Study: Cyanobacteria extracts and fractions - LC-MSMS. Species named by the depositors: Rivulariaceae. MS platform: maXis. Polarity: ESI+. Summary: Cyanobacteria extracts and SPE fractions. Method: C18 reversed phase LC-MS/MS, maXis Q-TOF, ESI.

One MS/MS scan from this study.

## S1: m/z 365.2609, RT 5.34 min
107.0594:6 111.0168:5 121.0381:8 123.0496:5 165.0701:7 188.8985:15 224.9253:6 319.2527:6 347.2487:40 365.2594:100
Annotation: Ion formula probably C24H33N2O+. (p = 0.74).
Peak assignments: 107.0594 = C6H7N2+; 165.0701 = C13H9+; 347.2487 = C24H31N2+; 365.2594 = precursor
